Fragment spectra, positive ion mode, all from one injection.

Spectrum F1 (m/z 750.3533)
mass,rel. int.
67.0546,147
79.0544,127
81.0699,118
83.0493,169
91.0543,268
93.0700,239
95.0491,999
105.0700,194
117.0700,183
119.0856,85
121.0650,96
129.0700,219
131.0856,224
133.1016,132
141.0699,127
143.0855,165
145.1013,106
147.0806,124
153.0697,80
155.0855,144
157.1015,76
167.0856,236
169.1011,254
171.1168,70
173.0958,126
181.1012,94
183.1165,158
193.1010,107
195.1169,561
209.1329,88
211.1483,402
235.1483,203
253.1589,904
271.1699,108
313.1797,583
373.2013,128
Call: C34H56NO17+; most likely C34H52O17 as [M+NH4]+. No structure assigned. RT 4.4 min.
Peak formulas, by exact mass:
373.2013 C22H29O5+
313.1797 C20H25O3+
271.1699 C18H23O2+
253.1589 C18H21O+
235.1483 C18H19+
211.1483 C16H19+
209.1329 C16H17+
195.1169 C15H15+
193.1010 C15H13+
183.1165 C14H15+
181.1012 C14H13+
173.0958 C12H13O+
171.1168 C13H15+
169.1011 C13H13+
167.0856 C13H11+
157.1015 C12H13+
155.0855 C12H11+
153.0697 C12H9+
147.0806 C10H11O+
145.1013 C11H13+
143.0855 C11H11+
141.0699 C11H9+
133.1016 C10H13+
131.0856 C10H11+
129.0700 C10H9+
121.0650 C8H9O+
119.0856 C9H11+
117.0700 C9H9+
105.0700 C8H9+
95.0491 C6H7O+
93.0700 C7H9+
91.0543 C7H7+
83.0493 C5H7O+
81.0699 C6H9+
79.0544 C6H7+
67.0546 C5H7+

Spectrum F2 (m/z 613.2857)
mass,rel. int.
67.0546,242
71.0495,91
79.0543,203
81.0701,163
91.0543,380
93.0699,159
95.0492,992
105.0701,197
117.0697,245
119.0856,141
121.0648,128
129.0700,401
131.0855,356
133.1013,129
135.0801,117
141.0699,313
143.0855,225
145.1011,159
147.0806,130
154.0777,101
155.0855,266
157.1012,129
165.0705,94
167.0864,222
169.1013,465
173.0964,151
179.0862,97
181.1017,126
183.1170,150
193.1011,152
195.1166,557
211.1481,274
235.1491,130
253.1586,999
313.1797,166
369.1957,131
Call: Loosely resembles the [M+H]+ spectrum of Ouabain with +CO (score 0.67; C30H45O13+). Candidate ion formulas, none certain: C30H45O13+, score 0.82. If right, neutral C30H44O13, [M+H]+. Assuming C30H45O13+: peaks explained: 313.1797 C20H25O3+, 253.1586 C18H21O+, 235.1491 C18H19+, 211.1481 C16H19+, 195.1166 C15H15+, 193.1011 C15H13+, 183.1170 C14H15+, 181.1017 C14H13+, 179.0862 C14H11+, 173.0964 C12H13O+, 169.1013 C13H13+, 167.0864 C13H11+, 165.0705 C13H9+, 157.1012 C12H13+, 155.0855 C12H11+, 147.0806 C10H11O+, 145.1011 C11H13+, 143.0855 C11H11+, 141.0699 C11H9+, 135.0801 C9H11O+, 133.1013 C10H13+, 131.0855 C10H11+, 129.0700 C10H9+, 121.0648 C8H9O+, 119.0856 C9H11+, 117.0697 C9H9+, 105.0701 C8H9+, 95.0492 C6H7O+, 93.0699 C7H9+, 91.0543 C7H7+, 81.0701 C6H9+, 79.0543 C6H7+, 71.0495 C4H7O+, 67.0546 C5H7+. RT 4.4 min.

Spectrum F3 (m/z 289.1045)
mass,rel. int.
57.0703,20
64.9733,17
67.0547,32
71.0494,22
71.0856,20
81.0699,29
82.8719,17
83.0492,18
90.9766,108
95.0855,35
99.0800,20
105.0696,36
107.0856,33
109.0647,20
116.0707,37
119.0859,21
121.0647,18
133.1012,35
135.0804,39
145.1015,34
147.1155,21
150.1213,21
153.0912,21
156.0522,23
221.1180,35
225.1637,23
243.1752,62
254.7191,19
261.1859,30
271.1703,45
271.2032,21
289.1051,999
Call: Ion formula probably C14H18NaO5+. A better scan would help confirm this. RT 4.4 min.
Peak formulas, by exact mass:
289.1051 C14H18NaO5+ (precursor)
221.1180 C13H17O3+ (CHNaO2 lost)
153.0912 C9H13O2+
145.1015 C11H13+
135.0804 C9H11O+
133.1012 C10H13+
121.0647 C8H9O+
119.0859 C9H11+
109.0647 C7H9O+
107.0856 C8H11+
105.0696 C8H9+
99.0800 C6H11O+
95.0855 C7H11+
83.0492 C5H7O+
81.0699 C6H9+
71.0856 C5H11+
71.0494 C4H7O+
67.0547 C5H7+
57.0703 C4H9+

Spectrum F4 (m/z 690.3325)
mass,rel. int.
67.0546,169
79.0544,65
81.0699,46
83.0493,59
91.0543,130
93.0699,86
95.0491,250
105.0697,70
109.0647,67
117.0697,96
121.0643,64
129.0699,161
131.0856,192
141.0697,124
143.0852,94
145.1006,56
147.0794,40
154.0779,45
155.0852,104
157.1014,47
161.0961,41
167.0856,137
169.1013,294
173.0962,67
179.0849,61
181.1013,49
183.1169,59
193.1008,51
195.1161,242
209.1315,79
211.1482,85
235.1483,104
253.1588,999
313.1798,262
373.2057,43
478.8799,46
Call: C32H52NO15+; most likely C32H48O15 as [M+NH4]+. No structure assigned. RT 4.4 min.
Peak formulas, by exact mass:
373.2057 C15H33O10+
313.1798 C20H25O3+
253.1588 C18H21O+
235.1483 C18H19+
211.1482 C16H19+
195.1161 C15H15+
193.1008 C15H13+
183.1169 C14H15+
181.1013 C14H13+
179.0849 C14H11+
173.0962 C12H13O+
169.1013 C13H13+
167.0856 C13H11+
161.0961 C11H13O+
157.1014 C12H13+
155.0852 C12H11+
145.1006 C11H13+
143.0852 C11H11+
141.0697 C11H9+
131.0856 C10H11+
129.0699 C10H9+
121.0643 C8H9O+
117.0697 C9H9+
109.0647 C7H9O+
105.0697 C8H9+
95.0491 C6H7O+
93.0699 C7H9+
91.0543 C7H7+
83.0493 C5H7O+
81.0699 C6H9+
79.0544 C6H7+
67.0546 C5H7+

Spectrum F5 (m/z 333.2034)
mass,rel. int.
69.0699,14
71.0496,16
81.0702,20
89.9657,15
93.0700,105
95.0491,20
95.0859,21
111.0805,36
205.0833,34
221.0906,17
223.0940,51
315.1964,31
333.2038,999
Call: Ion formula probably C18H30NaO4+. A better scan would help confirm this. RT 4.4 min.
Peak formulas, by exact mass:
333.2038 C18H30NaO4+ (precursor)
223.0940 C10H16NaO4+
205.0833 C10H14NaO3+
111.0805 C7H11O+
95.0859 C7H11+
95.0491 C6H7O+
93.0700 C7H9+
81.0702 C6H9+
71.0496 C4H7O+
69.0699 C5H9+

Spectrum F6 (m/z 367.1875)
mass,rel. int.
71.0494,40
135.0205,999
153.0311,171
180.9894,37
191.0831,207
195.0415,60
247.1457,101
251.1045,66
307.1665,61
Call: Ion formula probably C18H32KO5+. Another ion of the same compound would help confirm this. RT 4.5 min.
Peak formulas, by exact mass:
307.1665 C16H28KO3+ (C2H4O2 lost)
251.1045 C12H20KO3+
247.1457 C14H24KO+
195.0415 C8H12KO3+
191.0831 C10H16KO+
153.0311 C6H10KO2+
135.0205 C6H8KO+
71.0494 C4H7O+

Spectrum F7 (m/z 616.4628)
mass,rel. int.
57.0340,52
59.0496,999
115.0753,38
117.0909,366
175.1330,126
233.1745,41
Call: Likely PPG (10), CC(O)COC(C)COC(C)COC(C)COC(C)COC(C)COC(C)COC(C)COC(C)COC(C)CO (C30H62O11, [M+NH4]+). Class: Organooxygen compounds. RT 4.5 min.
Ranked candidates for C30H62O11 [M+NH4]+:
81% PPG (10), CC(O)COC(C)COC(C)COC(C)COC(C)COC(C)COC(C)COC(C)COC(C)COC(C)CO
6% CC(O)COC(C)COC(C)COC(C)COC(C)COCC(C)OCC(C)OCC(C)OCC(C)OCC(C)O
13% none of these
Peak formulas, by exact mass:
233.1745 C12H25O4+
175.1330 C9H19O3+
117.0909 C6H13O2+
59.0496 C3H7O+
57.0340 C3H5O+

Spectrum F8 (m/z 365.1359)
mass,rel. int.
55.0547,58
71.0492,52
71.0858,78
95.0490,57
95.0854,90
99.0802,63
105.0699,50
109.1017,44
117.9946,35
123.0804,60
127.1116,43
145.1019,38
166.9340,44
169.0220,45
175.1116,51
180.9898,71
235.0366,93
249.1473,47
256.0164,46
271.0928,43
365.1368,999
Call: Ion formula probably C20H22NaO5+. RT 4.5 min.
Ranked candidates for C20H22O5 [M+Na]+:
15% CC(C)(O)C(=O)c1ccc(Oc2ccc(C(=O)C(C)(C)O)cc2)cc1
3% COc1ccc(C2CC(=O)c3c(oc(C(=O)OC(C)C)c3C)C2)cc1
82% none of these
Peak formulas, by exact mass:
365.1368 C20H22NaO5+ (precursor)
235.0366 C13H8NaO3+
175.1116 C12H15O+
145.1019 C11H13+
127.1116 C8H15O+
123.0804 C8H11O+
109.1017 C8H13+
105.0699 C8H9+
99.0802 C6H11O+
95.0854 C7H11+
95.0490 C6H7O+
71.0858 C5H11+
71.0492 C4H7O+
55.0547 C4H7+

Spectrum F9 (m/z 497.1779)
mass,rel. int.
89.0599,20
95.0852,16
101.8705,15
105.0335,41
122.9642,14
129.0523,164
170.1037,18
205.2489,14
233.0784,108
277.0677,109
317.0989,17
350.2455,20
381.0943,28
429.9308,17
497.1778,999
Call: C25H30NaO9+; most likely C25H30O9 as [M+Na]+. No structure assigned. RT 4.5 min.
Peak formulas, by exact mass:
497.1778 C25H30NaO9+ (precursor)
381.0943 C19H18NaO7+
317.0989 C15H18NaO6+
277.0677 C12H14NaO6+
233.0784 C11H14NaO4+
129.0523 C4H10NaO3+
105.0335 C7H5O+
95.0852 C7H11+
89.0599 C4H9O2+

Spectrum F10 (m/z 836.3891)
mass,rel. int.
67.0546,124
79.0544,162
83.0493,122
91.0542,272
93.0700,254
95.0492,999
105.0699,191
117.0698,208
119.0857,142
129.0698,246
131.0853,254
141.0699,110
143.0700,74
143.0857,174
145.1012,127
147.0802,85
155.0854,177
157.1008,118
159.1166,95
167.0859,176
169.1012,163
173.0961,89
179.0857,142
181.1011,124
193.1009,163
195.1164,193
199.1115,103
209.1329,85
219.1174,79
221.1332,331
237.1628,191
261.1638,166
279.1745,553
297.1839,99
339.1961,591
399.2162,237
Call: By mass alone: 169.1012 C13H13+, 167.0859 C13H11+, 159.1166 C12H15+, 157.1008 C12H13+, 155.0854 C12H11+, 145.1012 C11H13+, 143.0857 C11H11+, 143.0700 C7H11O3+, 141.0699 C11H9+, 131.0853 C10H11+, 129.0698 C10H9+, 119.0857 C9H11+, 117.0698 C9H9+, 105.0699 C8H9+, 95.0492 C6H7O+, 93.0700 C7H9+, 91.0542 C7H7+, 83.0493 C5H7O+, 79.0544 C6H7+, 67.0546 C5H7+. Possible markers: 91.0542 (benzyl or tropylium). RT 4.6 min.

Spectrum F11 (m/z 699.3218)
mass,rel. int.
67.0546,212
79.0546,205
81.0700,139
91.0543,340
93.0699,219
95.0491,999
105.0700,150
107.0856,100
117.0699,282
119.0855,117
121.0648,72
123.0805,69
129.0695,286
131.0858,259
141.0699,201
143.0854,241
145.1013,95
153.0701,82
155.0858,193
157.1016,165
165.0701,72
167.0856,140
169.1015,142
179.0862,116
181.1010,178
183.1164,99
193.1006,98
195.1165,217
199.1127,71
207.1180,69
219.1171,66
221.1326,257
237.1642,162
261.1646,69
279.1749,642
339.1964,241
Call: Ion formula probably C34H51O15+. RT 4.6 min.
Peak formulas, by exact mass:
339.1964 C22H27O3+
279.1749 C20H23O+
261.1646 C20H21+
237.1642 C18H21+
221.1326 C17H17+
219.1171 C17H15+
199.1127 C14H15O+
195.1165 C15H15+
193.1006 C15H13+
183.1164 C14H15+
181.1010 C14H13+
179.0862 C14H11+
169.1015 C13H13+
167.0856 C13H11+
165.0701 C13H9+
157.1016 C12H13+
155.0858 C12H11+
153.0701 C12H9+
145.1013 C11H13+
143.0854 C11H11+
141.0699 C11H9+
131.0858 C10H11+
129.0695 C10H9+
123.0805 C8H11O+
121.0648 C8H9O+
119.0855 C9H11+
117.0699 C9H9+
107.0856 C8H11+
105.0700 C8H9+
95.0491 C6H7O+
93.0699 C7H9+
91.0543 C7H7+
81.0700 C6H9+
79.0546 C6H7+
67.0546 C5H7+

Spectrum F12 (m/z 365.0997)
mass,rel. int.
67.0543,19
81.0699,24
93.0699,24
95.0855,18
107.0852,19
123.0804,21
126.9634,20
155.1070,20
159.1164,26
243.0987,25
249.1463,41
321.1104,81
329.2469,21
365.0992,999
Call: Ion formula probably C19H18NaO6+. RT 4.6 min.
Peak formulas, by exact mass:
365.0992 C19H18NaO6+ (precursor)
321.1104 C18H18NaO4+ (CO2 lost)
159.1164 C12H15+
126.9634 C2NaO5+
123.0804 C8H11O+
107.0852 C8H11+
95.0855 C7H11+
93.0699 C7H9+
81.0699 C6H9+
67.0543 C5H7+

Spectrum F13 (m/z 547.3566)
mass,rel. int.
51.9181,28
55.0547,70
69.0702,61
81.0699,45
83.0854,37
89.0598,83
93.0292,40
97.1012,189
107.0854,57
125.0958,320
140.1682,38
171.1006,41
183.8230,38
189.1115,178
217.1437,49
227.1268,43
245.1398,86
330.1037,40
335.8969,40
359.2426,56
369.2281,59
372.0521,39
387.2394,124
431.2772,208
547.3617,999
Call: By mass alone: 125.0958 C8H13O+, 107.0854 C8H11+, 97.1012 C7H13+, 89.0598 C4H9O2+, 83.0854 C6H11+, 81.0699 C6H9+, 69.0702 C5H9+, 55.0547 C4H7+. Possible markers: 89.0598 (polyethylene glycol unit). RT 4.6 min.

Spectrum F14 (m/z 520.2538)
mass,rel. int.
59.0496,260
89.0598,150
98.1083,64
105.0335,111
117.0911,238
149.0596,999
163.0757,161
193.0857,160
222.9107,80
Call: Ion formula probably C27H38NO9+. RT 4.6 min.
Peak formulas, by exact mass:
193.0857 C11H13O3+
163.0757 C10H11O2+
149.0596 C9H9O2+
117.0911 C6H13O2+
105.0335 C7H5O+
89.0598 C4H9O2+
59.0496 C3H7O+

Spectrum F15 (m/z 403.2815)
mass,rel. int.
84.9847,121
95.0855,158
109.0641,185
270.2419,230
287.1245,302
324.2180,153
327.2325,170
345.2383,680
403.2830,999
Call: Composition C23H40NaO4+; not identified further. A better scan would help confirm this. RT 4.6 min.

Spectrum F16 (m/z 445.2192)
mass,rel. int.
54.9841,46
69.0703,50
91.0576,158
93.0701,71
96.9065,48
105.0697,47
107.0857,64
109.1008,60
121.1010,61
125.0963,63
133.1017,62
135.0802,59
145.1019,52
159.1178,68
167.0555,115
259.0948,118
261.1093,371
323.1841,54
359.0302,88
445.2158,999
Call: By mass alone: 135.0802 C9H11O+, 133.1017 C10H13+, 125.0963 C8H13O+, 121.1010 C9H13+, 109.1008 C8H13+, 107.0857 C8H11+, 105.0697 C8H9+, 93.0701 C7H9+, 69.0703 C5H9+. RT 4.6 min.

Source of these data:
Source: Homo sapiens
Mass spectrometer: Q Exactive
Preparation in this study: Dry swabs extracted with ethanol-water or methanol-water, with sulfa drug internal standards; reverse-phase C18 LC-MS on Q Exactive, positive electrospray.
Extract: ethanol-water (1:1)
Method: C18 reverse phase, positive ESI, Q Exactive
Treatment: bacteriophage therapy with antibiotics
Time: day 22
Clinical group: Staphylococcus aureus device infection
Material: nasal cavity swab
Project: Bacteriophage
